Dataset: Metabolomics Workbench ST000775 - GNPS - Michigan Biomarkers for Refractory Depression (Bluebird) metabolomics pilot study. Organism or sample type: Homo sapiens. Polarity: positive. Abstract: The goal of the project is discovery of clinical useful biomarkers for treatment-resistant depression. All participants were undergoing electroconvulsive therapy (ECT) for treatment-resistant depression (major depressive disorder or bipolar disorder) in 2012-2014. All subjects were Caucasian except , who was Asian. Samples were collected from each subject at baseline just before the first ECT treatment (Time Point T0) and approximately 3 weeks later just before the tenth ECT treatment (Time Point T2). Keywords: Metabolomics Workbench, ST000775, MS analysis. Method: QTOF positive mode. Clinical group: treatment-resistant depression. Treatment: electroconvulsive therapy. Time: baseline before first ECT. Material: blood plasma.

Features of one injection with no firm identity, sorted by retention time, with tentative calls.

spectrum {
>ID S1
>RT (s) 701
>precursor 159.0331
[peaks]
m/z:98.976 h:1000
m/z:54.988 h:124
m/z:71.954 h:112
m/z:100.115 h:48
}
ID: Reads as inorganic or metal-containing ion.

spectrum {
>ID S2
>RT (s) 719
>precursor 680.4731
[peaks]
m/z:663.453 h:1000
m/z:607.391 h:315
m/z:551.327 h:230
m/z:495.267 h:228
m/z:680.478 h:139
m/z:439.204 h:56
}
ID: Likely Tris(2,4-di-tert-butylphenyl)phosphate, CC(C)(C)c1ccc(OP(=O)(Oc2ccc(C(C)(C)C)cc2C(C)(C)C)Oc2ccc(C(C)(C)C)cc2C(C)(C)C)c(C(C)(C)C)c1 or a close isomer (C42H63O4P, [M+NH4]+). Class: Organic phosphoric acids and derivatives.
Structure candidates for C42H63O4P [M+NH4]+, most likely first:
- Tris(2,4-di-tert-butylphenyl)phosphate, CC(C)(C)c1ccc(OP(=O)(Oc2ccc(C(C)(C)C)cc2C(C)(C)C)Oc2ccc(C(C)(C)C)cc2C(C)(C)C)c(C(C)(C)C)c1 (0.36)
- tris(3,5-ditert-butylphenyl) phosphate, CC(C)(C)c1cc(OP(=O)(Oc2cc(C(C)(C)C)cc(C(C)(C)C)c2)Oc2cc(C(C)(C)C)cc(C(C)(C)C)c2)cc(C(C)(C)C)c1 (0.04)
- something else (0.60)
Annotated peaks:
- 439.204 C26H32O4P+
- 495.267 C30H40O4P+ loss of C12H27N
- 551.327 C34H48O4P+ loss of C8H19N
- 607.391 C38H56O4P+ loss of C4H11N
- 663.453 C42H64O4P+ loss of NH3
- 680.478 C42H67NO4P+ (precursor)

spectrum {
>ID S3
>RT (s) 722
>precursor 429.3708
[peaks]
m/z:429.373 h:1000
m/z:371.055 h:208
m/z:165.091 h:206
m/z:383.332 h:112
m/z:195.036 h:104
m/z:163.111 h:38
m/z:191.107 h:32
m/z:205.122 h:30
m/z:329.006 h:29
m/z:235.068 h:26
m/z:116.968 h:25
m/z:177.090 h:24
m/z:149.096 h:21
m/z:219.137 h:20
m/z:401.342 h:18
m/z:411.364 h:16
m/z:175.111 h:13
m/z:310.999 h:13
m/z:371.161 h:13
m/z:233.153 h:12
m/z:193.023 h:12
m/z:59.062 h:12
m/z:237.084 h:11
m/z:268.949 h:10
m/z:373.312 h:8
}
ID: Likely formula C29H48O2 ([M+H]+, ion C29H49O2+).

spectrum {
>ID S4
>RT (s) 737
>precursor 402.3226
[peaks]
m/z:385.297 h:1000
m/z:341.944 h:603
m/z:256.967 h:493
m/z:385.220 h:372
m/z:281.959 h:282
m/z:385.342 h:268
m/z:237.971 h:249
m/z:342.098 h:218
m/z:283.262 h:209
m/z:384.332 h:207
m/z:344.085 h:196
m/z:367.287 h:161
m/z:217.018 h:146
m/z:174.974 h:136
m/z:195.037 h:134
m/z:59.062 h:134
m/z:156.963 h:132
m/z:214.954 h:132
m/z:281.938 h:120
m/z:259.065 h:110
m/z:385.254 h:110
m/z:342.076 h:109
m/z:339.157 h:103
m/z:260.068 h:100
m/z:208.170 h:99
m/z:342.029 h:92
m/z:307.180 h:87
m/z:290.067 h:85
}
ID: Precursor loses NH3 to 385.297, H2O + NH3 to 367.287.

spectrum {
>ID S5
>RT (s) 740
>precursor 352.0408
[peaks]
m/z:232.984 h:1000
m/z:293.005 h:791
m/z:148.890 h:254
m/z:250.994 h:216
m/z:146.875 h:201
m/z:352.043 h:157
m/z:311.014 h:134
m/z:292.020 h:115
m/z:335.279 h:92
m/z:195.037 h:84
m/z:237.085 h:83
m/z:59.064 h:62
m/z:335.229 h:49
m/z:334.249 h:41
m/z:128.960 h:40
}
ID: Precursor loses C2H4O2 to 292.020. Formula candidates: C16H15ClNO4S+ 0.09.

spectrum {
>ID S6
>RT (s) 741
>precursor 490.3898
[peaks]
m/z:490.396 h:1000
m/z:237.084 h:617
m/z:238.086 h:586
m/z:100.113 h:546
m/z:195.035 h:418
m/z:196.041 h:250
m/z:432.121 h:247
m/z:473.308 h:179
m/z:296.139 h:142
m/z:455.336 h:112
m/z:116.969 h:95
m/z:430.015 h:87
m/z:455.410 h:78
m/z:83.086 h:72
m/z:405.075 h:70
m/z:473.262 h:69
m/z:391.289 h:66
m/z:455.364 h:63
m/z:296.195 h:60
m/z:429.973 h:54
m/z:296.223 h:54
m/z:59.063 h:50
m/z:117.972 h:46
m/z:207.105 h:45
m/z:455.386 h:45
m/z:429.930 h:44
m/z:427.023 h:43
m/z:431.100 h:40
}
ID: Fragments with one fitting formula: 100.113 C6H14N+, 83.086 C6H11+.

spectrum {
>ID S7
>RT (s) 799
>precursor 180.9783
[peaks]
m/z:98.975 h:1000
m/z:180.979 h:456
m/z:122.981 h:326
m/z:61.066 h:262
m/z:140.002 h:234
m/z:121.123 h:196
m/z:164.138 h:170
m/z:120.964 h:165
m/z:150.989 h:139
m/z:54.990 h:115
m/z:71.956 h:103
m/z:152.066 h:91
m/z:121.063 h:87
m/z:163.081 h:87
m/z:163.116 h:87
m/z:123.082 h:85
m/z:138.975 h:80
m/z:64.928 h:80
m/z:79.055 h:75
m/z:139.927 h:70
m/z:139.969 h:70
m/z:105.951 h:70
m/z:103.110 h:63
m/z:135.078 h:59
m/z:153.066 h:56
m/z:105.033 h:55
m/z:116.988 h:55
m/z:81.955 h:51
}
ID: Reads as inorganic or metal-containing ion.

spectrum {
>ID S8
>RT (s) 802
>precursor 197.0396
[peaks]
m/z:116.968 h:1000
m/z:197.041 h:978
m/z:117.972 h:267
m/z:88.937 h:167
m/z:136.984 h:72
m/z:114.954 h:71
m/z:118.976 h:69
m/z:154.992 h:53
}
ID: Reads as inorganic or metal-containing ion.

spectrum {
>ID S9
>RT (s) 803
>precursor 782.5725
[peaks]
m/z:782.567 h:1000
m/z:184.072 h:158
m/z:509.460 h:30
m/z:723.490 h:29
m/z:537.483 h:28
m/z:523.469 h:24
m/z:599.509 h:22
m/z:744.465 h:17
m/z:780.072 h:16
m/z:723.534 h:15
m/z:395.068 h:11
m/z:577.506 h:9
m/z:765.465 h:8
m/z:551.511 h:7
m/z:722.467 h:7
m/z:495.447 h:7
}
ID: Best ion formula, uncertain: C42H82NNaO8P+. The call may need more than this one scan.
Annotated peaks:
- 509.460 C32H61O4+
- 599.509 C39H67O4+ loss of C3H15NNaO4P
- 782.567 C42H82NNaO8P+ (precursor)

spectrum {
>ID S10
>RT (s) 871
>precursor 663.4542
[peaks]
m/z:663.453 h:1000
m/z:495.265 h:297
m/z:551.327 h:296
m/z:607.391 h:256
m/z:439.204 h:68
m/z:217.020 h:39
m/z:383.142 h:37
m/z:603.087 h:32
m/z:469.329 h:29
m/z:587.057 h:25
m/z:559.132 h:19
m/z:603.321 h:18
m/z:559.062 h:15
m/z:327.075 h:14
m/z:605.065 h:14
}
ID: Likely Tris(2,4-di-tert-butylphenyl)phosphate, CC(C)(C)c1ccc(OP(=O)(Oc2ccc(C(C)(C)C)cc2C(C)(C)C)Oc2ccc(C(C)(C)C)cc2C(C)(C)C)c(C(C)(C)C)c1 or a close isomer (C42H63O4P, [M+H]+). Class: Organic phosphoric acids and derivatives.
Structure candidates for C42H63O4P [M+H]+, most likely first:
- Tris(2,4-di-tert-butylphenyl)phosphate, CC(C)(C)c1ccc(OP(=O)(Oc2ccc(C(C)(C)C)cc2C(C)(C)C)Oc2ccc(C(C)(C)C)cc2C(C)(C)C)c(C(C)(C)C)c1 (0.38)
- tris(3,5-ditert-butylphenyl) phosphate, CC(C)(C)c1cc(OP(=O)(Oc2cc(C(C)(C)C)cc(C(C)(C)C)c2)Oc2cc(C(C)(C)C)cc(C(C)(C)C)c2)cc(C(C)(C)C)c1 (0.04)
- something else (0.58)
Annotated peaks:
- 383.142 C22H24O4P+
- 439.204 C26H32O4P+
- 495.265 C30H40O4P+ loss of C12H24
- 551.327 C34H48O4P+ loss of C8H16
- 607.391 C38H56O4P+ loss of C4H8
- 663.453 C42H64O4P+ (precursor)

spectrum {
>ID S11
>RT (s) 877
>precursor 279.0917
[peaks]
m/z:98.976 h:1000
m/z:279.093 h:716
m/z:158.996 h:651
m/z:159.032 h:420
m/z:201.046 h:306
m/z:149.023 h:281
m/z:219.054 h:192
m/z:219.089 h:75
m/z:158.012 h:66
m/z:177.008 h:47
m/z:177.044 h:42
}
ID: Reads as metal adduct ion.

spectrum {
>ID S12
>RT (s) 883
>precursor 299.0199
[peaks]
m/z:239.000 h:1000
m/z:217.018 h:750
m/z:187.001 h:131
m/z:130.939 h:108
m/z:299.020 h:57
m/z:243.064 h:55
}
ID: Precursor loses C2H4O2 to 239.000. Formula candidates: C10H12NaO7S+ 0.31.

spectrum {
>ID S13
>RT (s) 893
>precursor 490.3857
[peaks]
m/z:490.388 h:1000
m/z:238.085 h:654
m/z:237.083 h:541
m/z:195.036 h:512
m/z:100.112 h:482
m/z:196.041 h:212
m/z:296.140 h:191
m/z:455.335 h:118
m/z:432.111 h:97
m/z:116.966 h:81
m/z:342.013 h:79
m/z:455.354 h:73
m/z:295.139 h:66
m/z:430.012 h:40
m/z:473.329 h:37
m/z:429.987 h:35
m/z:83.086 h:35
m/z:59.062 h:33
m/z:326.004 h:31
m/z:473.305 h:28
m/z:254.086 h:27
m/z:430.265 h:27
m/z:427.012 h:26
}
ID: Fragments with one fitting formula: 100.112 C6H14N+, 83.086 C6H11+.

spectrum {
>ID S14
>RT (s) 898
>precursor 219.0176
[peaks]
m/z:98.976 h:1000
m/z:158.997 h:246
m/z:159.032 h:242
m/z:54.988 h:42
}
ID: Reads as metal adduct ion.

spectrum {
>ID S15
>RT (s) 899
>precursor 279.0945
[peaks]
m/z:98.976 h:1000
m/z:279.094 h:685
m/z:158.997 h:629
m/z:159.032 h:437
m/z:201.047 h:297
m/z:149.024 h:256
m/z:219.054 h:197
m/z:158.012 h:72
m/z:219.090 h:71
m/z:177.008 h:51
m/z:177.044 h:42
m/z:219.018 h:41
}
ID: Ion formula C18H16OP+; adduct and structure open. Much of the strong signal is not assigned to this ion.

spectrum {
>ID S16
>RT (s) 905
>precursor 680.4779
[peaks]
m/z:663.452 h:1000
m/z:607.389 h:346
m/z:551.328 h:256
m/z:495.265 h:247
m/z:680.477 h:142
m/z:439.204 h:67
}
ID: Likely Tris(2,4-di-tert-butylphenyl)phosphate, CC(C)(C)c1ccc(OP(=O)(Oc2ccc(C(C)(C)C)cc2C(C)(C)C)Oc2ccc(C(C)(C)C)cc2C(C)(C)C)c(C(C)(C)C)c1 or a close isomer (C42H63O4P, [M+NH4]+). Class: Organic phosphoric acids and derivatives.
Structure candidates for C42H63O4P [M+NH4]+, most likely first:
- Tris(2,4-di-tert-butylphenyl)phosphate, CC(C)(C)c1ccc(OP(=O)(Oc2ccc(C(C)(C)C)cc2C(C)(C)C)Oc2ccc(C(C)(C)C)cc2C(C)(C)C)c(C(C)(C)C)c1 (0.36)
- tris(3,5-ditert-butylphenyl) phosphate, CC(C)(C)c1cc(OP(=O)(Oc2cc(C(C)(C)C)cc(C(C)(C)C)c2)Oc2cc(C(C)(C)C)cc(C(C)(C)C)c2)cc(C(C)(C)C)c1 (0.04)
- something else (0.60)
Annotated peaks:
- 439.204 C26H32O4P+
- 495.265 C30H40O4P+ loss of C12H27N
- 551.328 C34H48O4P+ loss of C8H19N
- 607.389 C38H56O4P+ loss of C4H11N
- 663.452 C42H64O4P+ loss of NH3
- 680.477 C42H67NO4P+ (precursor)

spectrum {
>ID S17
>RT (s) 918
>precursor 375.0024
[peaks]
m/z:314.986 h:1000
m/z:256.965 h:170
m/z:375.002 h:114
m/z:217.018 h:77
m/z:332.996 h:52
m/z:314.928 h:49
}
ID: Reads as inorganic or metal-containing ion.

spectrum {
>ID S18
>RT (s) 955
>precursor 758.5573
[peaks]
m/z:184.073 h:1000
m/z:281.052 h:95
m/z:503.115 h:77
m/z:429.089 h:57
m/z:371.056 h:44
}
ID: Formula candidates: C45H76NO8+ 0.09.

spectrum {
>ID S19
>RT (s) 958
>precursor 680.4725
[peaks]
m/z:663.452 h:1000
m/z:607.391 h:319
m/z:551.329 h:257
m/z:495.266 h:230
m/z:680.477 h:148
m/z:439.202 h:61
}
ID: Formula candidates: C35H70NO9S+ 0.16.
